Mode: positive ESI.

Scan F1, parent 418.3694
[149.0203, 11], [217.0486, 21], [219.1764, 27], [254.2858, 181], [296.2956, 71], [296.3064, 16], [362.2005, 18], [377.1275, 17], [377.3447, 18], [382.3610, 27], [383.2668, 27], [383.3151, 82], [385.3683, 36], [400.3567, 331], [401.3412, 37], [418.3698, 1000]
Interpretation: Formula candidates: C27H48NO2+, score 0.89. Top candidate: [M+H]+ of C27H47NO2. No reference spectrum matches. RT = 4.9 min

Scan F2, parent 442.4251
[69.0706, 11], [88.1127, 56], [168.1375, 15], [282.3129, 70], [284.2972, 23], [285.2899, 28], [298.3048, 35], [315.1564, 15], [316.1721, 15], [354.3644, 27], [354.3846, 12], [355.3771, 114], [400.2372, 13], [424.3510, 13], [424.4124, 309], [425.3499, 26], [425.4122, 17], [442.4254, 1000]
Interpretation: Probably Cer 27:0;O2, C27H55NO3, as [M+H]+. A better scan would help confirm this. (p = 0.74). RT = 4.9 min

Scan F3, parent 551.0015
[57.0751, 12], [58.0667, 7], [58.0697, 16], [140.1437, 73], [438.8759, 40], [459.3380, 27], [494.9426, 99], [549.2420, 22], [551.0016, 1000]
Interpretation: Precursor loses C4H8 to 494.9426. Fragments with one fitting formula: 140.1437 C9H18N+. No formula scored well. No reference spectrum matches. RT = 4.9 min

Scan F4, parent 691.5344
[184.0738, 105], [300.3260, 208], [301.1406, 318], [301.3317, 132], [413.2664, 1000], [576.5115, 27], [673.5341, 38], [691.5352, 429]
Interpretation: Formula candidates: C39H71N4O6+, score 0.10. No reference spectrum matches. RT = 4.9 min

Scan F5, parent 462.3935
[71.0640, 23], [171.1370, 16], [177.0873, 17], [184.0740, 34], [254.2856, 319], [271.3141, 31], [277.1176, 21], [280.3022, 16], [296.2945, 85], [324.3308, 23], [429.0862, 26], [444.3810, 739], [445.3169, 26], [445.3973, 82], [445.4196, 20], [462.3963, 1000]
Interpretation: Main product ions: 444.3810 C29H50NO2+, 296.2945 C19H38NO+, 254.2856 C17H36N+. Likely formula C29H51NO3 ([M+H]+, ion C29H52NO3+). (p = 0.71). RT = 4.9 min

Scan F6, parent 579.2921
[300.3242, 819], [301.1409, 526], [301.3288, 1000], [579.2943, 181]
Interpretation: Best ion formula, uncertain: C32H44NaO8+. A better scan would help confirm this. Much of the strong signal is not assigned to this ion. RT = 4.9 min

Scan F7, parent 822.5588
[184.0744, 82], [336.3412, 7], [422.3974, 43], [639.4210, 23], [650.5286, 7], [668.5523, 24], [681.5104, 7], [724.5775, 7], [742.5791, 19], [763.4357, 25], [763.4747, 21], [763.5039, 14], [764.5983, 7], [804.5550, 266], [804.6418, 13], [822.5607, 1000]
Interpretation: Precursor loses H2O to 804.5550. Fragment formulas: 804.5550 C46H79NO8P+, 422.3974 C27H52NO2+. Likely formula C46H80NO9P ([M+H]+, ion C46H81NO9P+). Class: Glycerophospholipids. (p = 0.90). RT = 4.9 min

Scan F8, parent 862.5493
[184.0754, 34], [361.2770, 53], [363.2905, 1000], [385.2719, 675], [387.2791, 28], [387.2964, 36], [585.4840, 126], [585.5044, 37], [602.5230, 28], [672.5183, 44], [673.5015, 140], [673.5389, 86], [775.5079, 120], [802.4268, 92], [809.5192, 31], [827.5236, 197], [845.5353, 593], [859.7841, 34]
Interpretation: Peaks explained: 845.5353 C48H78O10P+, 827.5236 C48H76O9P+, 363.2905 C23H39O3+. Best ion formula, uncertain: C48H81NO10P+. RT = 4.9 min

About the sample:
Species: Mus musculus
Material: dorsal root ganglia
Treatment: high-fat diet plus streptozotocin
Strain: C57BL/6
Time: 16 weeks of age
Data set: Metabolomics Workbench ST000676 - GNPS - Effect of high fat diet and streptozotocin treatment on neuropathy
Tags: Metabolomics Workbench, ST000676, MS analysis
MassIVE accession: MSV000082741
